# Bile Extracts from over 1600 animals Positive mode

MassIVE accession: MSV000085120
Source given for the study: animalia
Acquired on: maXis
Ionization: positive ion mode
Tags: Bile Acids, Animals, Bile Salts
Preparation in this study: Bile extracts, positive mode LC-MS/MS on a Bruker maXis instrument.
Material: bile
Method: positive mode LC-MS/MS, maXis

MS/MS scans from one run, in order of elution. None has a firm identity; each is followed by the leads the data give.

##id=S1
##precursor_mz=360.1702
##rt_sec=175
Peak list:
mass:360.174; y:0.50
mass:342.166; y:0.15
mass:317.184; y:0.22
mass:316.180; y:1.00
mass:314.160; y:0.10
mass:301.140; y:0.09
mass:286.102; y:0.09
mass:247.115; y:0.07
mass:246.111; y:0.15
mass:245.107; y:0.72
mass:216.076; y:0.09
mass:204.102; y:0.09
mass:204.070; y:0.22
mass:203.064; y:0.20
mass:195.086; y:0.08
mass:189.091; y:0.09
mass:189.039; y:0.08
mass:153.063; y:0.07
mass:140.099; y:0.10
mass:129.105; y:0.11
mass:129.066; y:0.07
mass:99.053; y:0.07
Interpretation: [M+H]+ of C19H22FN3O3; best candidate, uncertain: Enrofloxacin, CCN1CCN(c2cc3c(cc2F)c(=O)c(C(=O)O)cn3C2CC2)CC1. Class: Quinolines and derivatives.
Structure candidates for C19H22FN3O3 [M+H]+, most likely first: Enrofloxacin, CCN1CCN(c2cc3c(cc2F)c(=O)c(C(=O)O)cn3C2CC2)CC1 (0.56) | Grepafloxacin, Cc1c(F)c(N2CCNC(C)C2)cc2c1c(=O)c(C(=O)O)cn2C1CC1 (0.22) | CCN1CCN(c2cc3c(c(C(=O)O)c2F)c(=O)ccn3C2CC2)CC1 (0.04) | none of these (0.18)
Peak assignments: m/z 129.066 C5H9N2O2+ | m/z 203.064 C11H8FN2O+ | m/z 286.102 C15H13FN3O2+ loss of C4H10O | m/z 316.180 C18H23FN3O+ loss of CO2 | m/z 360.174 C19H23FN3O3+ precursor

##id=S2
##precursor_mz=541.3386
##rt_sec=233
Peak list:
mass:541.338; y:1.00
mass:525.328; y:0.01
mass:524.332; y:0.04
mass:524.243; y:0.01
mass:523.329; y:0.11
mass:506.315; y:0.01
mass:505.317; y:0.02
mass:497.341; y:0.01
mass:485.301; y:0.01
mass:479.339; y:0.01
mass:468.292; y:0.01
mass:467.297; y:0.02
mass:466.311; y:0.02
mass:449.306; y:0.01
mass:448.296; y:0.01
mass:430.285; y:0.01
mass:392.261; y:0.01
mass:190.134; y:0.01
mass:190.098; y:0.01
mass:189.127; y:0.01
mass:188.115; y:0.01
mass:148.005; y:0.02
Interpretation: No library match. Formula: undetermined. Precursor loses H2O to 523.329, 2 H2O to 505.317, C2H5NO2 to 466.311.

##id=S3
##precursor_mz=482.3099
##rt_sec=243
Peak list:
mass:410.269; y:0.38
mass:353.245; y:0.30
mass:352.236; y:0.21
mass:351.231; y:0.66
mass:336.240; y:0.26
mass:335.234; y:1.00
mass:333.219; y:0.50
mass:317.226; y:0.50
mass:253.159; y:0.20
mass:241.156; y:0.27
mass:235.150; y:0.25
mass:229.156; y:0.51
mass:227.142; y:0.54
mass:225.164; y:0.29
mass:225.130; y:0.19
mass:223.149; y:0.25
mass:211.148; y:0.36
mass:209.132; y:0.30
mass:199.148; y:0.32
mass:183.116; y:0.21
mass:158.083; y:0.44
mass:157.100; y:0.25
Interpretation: Tentative composition C26H44NO7+. Another ion of the same compound would help confirm this.
Peak assignments: m/z 157.100 C12H13+ | m/z 158.083 C7H12NO3+ | m/z 183.116 C14H15+ | m/z 199.148 C15H19+ | m/z 209.132 C16H17+ | m/z 211.148 C16H19+ | m/z 223.149 C17H19+ | m/z 225.130 C16H17O+ | m/z 225.164 C17H21+ | m/z 227.142 C16H19O+ | m/z 235.150 C18H19+ | m/z 253.159 C18H21O+ | m/z 317.226 C24H29+ | m/z 333.219 C24H29O+ | m/z 335.234 C24H31O+ | m/z 351.231 C24H31O2+ | m/z 353.245 C24H33O2+ | m/z 410.269 C26H36NO3+ loss of H8O4

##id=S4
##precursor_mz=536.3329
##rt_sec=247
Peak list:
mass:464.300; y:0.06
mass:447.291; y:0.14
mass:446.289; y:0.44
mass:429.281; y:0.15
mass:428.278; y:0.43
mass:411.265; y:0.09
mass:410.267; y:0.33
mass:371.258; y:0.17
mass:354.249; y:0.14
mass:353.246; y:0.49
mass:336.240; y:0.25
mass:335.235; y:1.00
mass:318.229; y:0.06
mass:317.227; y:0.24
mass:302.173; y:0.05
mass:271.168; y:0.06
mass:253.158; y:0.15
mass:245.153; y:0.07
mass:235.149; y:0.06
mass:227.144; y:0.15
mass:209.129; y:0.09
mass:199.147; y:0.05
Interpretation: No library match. Candidate ion formulas, none certain: C26H51NO8P+ (score 0.25, explains 100%).

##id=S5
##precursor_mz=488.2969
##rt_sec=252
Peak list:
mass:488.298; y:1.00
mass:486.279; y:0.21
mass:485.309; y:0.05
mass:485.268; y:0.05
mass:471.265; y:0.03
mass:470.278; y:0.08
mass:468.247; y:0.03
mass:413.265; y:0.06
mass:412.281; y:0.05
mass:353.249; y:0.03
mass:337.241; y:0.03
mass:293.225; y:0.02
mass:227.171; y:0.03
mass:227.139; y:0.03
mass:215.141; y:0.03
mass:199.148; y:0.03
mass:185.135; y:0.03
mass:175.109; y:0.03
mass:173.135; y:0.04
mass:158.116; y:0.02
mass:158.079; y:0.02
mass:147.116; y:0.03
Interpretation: Tentative composition C26H43NNaO6+. A better scan would help confirm this.

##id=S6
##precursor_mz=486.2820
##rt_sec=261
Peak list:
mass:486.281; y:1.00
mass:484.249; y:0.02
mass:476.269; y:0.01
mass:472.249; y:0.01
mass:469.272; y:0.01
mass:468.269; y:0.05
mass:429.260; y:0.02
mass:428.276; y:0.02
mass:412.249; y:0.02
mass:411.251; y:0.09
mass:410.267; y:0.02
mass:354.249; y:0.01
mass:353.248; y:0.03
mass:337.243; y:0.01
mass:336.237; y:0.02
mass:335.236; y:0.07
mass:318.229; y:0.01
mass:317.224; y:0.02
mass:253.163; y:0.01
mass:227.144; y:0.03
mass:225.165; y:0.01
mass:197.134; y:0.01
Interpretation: C26H41NNaO6+; most likely C26H41NO6 as [M+Na]+. No structure assigned. Class: Steroids and steroid derivatives.
Structure candidates for C26H41NO6 [M+Na]+, most likely first: 7-oxo-glycodeoxycholate, CC(CCC(=O)NCC(=O)O)C1CCC2C3C(=O)CC4CC(O)CCC4(C)C3CC(O)C12C (0.48) | none of these (0.52)
Peak assignments: m/z 197.134 C15H17+ | m/z 225.165 C17H21+ | m/z 227.144 C16H19O+ | m/z 253.163 C11H25O6+ | m/z 318.229 C16H32NO5+ | m/z 411.251 C24H36NaO4+ loss of C2H5NO2 | m/z 429.260 C24H38NaO5+ loss of C2H3NO | m/z 468.269 C26H39NNaO5+ loss of H2O | m/z 486.281 C26H41NNaO6+ precursor

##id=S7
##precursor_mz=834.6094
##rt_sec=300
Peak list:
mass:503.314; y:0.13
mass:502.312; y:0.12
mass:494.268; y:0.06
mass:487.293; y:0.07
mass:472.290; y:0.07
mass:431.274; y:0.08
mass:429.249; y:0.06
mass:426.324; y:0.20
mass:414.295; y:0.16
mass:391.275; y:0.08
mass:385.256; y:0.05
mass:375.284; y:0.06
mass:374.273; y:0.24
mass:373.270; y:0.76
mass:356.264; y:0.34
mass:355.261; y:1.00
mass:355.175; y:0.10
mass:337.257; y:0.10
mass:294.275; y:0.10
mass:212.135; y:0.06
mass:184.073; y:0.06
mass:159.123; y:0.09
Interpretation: Tentative composition C48H84NO10+.
Peak assignments: m/z 355.175 C18H27O7+ | m/z 355.261 C24H35O2+ | m/z 426.324 C24H44NO5+ | m/z 429.249 C22H37O8+ | m/z 431.274 C33H35+ | m/z 472.290 C24H42NO8+ | m/z 487.293 C25H43O9+

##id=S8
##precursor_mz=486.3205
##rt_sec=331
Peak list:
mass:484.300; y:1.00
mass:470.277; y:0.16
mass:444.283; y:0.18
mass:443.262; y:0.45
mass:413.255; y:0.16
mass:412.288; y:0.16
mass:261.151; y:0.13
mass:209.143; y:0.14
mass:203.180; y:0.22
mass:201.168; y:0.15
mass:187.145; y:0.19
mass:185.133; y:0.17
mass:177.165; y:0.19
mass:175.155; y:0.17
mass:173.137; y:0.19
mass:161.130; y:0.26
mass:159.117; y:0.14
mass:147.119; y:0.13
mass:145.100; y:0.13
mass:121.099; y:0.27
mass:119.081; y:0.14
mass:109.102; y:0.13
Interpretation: Tentative composition C27H45NNaO5+. Class: Steroids and steroid derivatives. Another ion of the same compound would help confirm this.
Peak assignments: m/z 109.102 C8H13+ | m/z 159.117 C12H15+ | m/z 177.165 C13H21+ | m/z 185.133 C14H17+ | m/z 203.180 C15H23+ | m/z 412.288 C26H38NO3+ loss of CH7NaO2

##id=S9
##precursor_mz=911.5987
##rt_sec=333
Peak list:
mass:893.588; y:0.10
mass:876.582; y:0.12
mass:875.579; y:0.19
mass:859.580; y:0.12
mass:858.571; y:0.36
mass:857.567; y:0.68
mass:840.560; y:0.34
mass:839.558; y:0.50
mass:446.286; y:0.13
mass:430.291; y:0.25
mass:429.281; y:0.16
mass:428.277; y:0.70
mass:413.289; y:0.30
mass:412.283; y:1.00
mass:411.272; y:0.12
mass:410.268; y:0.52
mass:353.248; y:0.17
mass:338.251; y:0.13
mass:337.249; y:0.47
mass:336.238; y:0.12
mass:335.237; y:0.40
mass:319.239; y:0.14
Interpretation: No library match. Formula: undetermined. Precursor loses 2 H2O to 875.579, 3 H2O to 857.567.

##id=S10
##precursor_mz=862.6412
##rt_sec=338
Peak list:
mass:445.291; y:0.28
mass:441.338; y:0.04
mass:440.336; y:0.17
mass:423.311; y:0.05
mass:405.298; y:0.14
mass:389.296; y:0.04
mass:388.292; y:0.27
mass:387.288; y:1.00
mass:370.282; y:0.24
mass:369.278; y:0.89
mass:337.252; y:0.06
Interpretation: Tentative composition C50H88NO10+. Another ion of the same compound would help confirm this.
Peak assignments: m/z 337.252 C24H33O+ | m/z 369.278 C25H37O2+ | m/z 387.288 C25H39O3+ | m/z 405.298 C25H41O4+ | m/z 423.311 C25H43O5+

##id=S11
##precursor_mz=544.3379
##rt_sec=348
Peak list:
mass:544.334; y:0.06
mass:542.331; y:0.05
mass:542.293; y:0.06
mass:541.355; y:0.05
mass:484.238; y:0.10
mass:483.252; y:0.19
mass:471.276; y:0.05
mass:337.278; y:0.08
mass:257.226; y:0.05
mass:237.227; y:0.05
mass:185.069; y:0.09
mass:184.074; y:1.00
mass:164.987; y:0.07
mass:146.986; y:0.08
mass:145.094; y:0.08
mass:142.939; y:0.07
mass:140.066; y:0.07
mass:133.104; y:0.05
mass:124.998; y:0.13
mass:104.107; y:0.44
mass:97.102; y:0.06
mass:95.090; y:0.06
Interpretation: A weak lead: LPC 20:4, C28H50NO7P, [M+H]+.
Peak assignments: m/z 97.102 C7H13+ | m/z 104.107 C5H14NO+ | m/z 146.986 C4H4O4P+ | m/z 184.074 C5H15NO4P+ | m/z 257.226 C19H29+

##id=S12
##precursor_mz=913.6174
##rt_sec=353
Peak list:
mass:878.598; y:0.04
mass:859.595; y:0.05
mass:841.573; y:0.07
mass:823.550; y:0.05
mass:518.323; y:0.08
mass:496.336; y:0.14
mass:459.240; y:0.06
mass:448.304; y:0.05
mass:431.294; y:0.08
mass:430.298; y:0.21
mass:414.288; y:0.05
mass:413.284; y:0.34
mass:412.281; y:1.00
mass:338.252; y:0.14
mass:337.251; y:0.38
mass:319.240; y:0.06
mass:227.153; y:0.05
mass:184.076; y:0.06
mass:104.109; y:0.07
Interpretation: [M+H]+ of C52H84N2O11; best candidate, uncertain: CC(CCC(=O)NCC(=O)OC1CCC2(C)C(C1)CC(O)C1C2CC(O)C2(C)C(C(C)CCC(=O)NCC(=O)O)CCC12)C1CCC2C3C(O)CC4CC(O)CCC4(C)C3CC(O)C12C.
Structure candidates for C52H84N2O11 [M+H]+, most likely first: CC(CCC(=O)NCC(=O)OC1CCC2(C)C(C1)CC(O)C1C2CC(O)C2(C)C(C(C)CCC(=O)NCC(=O)O)CCC12)C1CCC2C3C(O)CC4CC(O)CCC4(C)C3CC(O)C12C (0.60) | none of these (0.40)
Peak assignments: m/z 104.109 C5H14NO+ | m/z 184.076 C12H10NO+ | m/z 227.153 C15H19N2+ | m/z 430.298 C26H40NO4+ | m/z 518.323 C33H44NO4+ | m/z 823.550 C48H75N2O9+ loss of C4H10O2 | m/z 841.573 C52H77N2O7+ loss of H8O4 | m/z 859.595 C50H83O11+ loss of C2H2N2

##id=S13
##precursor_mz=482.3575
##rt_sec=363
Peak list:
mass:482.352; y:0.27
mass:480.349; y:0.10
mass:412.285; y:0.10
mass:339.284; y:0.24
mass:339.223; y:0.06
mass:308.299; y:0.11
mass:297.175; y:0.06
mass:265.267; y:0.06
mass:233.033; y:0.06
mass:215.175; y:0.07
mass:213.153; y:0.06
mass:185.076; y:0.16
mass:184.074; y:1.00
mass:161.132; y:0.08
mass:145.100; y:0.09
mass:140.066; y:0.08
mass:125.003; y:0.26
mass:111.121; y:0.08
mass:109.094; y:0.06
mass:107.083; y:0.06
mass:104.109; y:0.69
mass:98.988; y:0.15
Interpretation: C24H53NO6P+; most likely C24H52NO6P as [M+H]+. No structure assigned. Class: Glycerophospholipids. A better scan would help confirm this.
Peak assignments: m/z 161.132 C12H17+ | m/z 184.074 C5H15NO4P+ | m/z 412.285 C19H43NO6P+ loss of C5H10

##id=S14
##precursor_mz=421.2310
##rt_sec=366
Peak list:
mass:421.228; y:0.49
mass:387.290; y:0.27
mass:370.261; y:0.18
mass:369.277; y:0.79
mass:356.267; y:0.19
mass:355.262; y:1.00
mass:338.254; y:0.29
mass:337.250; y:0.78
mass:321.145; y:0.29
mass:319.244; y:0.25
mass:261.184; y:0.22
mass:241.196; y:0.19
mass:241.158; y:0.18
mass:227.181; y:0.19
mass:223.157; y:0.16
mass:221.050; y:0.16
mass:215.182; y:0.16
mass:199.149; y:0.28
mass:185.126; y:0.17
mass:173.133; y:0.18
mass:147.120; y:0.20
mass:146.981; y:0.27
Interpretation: Ion formula C18H39NaO7P+; adduct and structure open. A better scan would help confirm this.

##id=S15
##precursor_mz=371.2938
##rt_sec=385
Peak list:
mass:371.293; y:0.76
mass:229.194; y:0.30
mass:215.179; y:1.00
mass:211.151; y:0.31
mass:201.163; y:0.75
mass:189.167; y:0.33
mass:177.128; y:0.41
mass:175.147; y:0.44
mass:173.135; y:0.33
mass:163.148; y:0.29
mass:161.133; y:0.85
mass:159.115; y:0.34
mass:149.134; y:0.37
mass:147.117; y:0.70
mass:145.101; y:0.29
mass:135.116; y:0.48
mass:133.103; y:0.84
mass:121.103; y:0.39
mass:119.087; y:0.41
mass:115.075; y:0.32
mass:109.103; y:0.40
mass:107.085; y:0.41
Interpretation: [M+H-2H2O]+ of C25H42O4; probably Methyl Deoxycholate, COC(=O)CCC(C)C1CCC2C3CCC4CC(O)CCC4(C)C3CC(O)C12C or a near isomer. Class: Steroids and steroid derivatives.
Structure candidates, most likely first: Methyl Deoxycholate, COC(=O)CCC(C)C1CCC2C3CCC4CC(O)CCC4(C)C3CC(O)C12C as [M+H-2H2O]+ (0.46) | COC(=O)CCC(C)C1CCC2C3C(O)CC4CC(O)CCC4(C)C3CCC12C as [M+H-2H2O]+ (0.06) | COC(=O)CCC(C)C1CCC2C3CCC4C=CCCC4(C)C3CC(O)C12C as [M+H-H2O]+ (0.05) | COC(=O)CCC(C)C1CCC2C3CCC4CC(O)CCC4(C)C3C(O)CC12C as [M+H-2H2O]+ (0.05) | CC(CCC(=O)O)C1(C)CCC2C3C(O)CC4CC(O)CCC4(C)C3CCC21C as [M+H-2H2O]+ (0.03) | none of these (0.35)
Peak assignments: m/z 107.085 C8H11+ | m/z 115.075 C6H11O2+ | m/z 119.087 C9H11+ | m/z 121.103 C9H13+ | m/z 135.116 C10H15+ | m/z 145.101 C11H13+ | m/z 147.117 C11H15+ | m/z 149.134 C11H17+ | m/z 161.133 C12H17+ | m/z 163.148 C12H19+ | m/z 177.128 C12H17O+ | m/z 201.163 C15H21+ | m/z 215.179 C16H23+ | m/z 229.194 C17H25+ | m/z 371.293 C25H39O2+ precursor
